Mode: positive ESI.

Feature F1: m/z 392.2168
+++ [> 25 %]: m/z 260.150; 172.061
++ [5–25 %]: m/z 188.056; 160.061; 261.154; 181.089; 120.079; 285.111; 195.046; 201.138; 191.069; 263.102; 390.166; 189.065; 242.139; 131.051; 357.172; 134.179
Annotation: Best ion formula, uncertain: C20H30N3O5+. The call may need more than this one scan. Elutes at 2.8 min.
Annotated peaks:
- 285.111 C17H17O4+
- 242.139 C12H20NO4+
- 201.138 C13H17N2+
- 191.069 C11H11O3+
- 189.065 C10H9N2O2+
- 172.061 C7H10NO4+
- 160.061 C6H10NO4+
- 120.079 C8H10N+

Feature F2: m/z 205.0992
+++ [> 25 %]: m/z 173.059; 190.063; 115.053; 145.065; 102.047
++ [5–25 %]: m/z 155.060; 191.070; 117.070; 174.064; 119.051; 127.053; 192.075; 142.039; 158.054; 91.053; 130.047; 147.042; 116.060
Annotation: Best ion formula, uncertain: C11H13N2O2+. Elutes at 3.0 min.

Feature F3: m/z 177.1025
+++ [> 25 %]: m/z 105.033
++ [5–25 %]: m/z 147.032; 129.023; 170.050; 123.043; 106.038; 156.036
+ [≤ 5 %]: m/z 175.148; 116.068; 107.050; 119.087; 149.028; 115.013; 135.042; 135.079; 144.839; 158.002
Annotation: Best ion formula, uncertain: C10H13N2O+. Another ion of the same compound would help confirm this. Elutes at 3.8 min.
Annotated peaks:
- 107.050 C7H7O+ (loss of C3H6N2)
- 105.033 C7H5O+ (loss of C3H8N2)

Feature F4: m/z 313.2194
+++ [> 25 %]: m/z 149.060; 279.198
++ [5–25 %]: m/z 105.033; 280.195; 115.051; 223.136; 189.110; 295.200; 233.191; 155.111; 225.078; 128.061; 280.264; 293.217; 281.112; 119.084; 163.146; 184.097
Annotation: Best ion formula, uncertain: C21H29O2+. Elutes at 4.7 min.
Annotated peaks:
- 233.191 C16H25O+ (loss of C5H4O)
- 163.146 C12H19+
- 149.060 C9H9O2+
- 119.084 C9H11+
- 105.033 C7H5O+

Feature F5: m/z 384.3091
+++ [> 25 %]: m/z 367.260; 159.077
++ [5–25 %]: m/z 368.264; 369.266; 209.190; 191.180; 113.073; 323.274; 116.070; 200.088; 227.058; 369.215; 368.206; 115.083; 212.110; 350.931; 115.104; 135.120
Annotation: Best ion formula, uncertain: C20H43NNaO4+. Another ion of the same compound would help confirm this. Much of the strong signal is not assigned to this ion. Elutes at 5.2 min.

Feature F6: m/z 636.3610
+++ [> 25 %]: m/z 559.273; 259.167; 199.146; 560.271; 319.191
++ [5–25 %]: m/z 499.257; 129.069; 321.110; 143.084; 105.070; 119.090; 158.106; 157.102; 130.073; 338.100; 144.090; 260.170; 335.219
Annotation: Best ion formula, uncertain: C30H54NO13+. This scan alone may not settle the call. Elutes at 5.3 min.
Annotated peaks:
- 559.273 C27H43O12+ (loss of C3H11NO)
- 338.100 C19H16NO5+
- 335.219 C20H31O4+
- 321.110 C20H17O4+
- 259.167 C17H23O2+
- 199.146 C15H19+
- 143.084 C11H11+
- 129.069 C10H9+
- 105.070 C8H9+

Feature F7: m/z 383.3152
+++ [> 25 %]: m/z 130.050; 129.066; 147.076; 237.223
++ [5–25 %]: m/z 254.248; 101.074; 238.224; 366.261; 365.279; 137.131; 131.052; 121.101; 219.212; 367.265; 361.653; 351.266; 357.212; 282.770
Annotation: Best ion formula, uncertain: C23H43O4+. Another ion of the same compound would help confirm this. Much of the strong signal is not assigned to this ion. Elutes at 5.9 min.

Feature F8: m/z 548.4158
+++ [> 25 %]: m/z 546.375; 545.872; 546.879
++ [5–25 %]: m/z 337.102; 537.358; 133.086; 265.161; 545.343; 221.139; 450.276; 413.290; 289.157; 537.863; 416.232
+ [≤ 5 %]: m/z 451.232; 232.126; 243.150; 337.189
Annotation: Best ion formula, uncertain: C27H59NNaO8+. Another ion of the same compound would help confirm this. Much of the strong signal is not assigned to this ion. Elutes at 7.1 min.

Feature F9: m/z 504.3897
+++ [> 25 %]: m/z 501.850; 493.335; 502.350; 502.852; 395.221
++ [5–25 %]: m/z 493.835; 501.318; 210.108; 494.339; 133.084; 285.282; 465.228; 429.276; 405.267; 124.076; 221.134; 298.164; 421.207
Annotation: Best ion formula, uncertain: C25H55NNaO7+. Another ion of the same compound would help confirm this. Much of the strong signal is not assigned to this ion. Elutes at 7.1 min.

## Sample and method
Organism or sample type: Homo sapiens
Acquired on: maXis
Preparation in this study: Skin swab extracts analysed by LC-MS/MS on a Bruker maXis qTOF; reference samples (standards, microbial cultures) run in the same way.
Sample metadata: material: skin swab
Project: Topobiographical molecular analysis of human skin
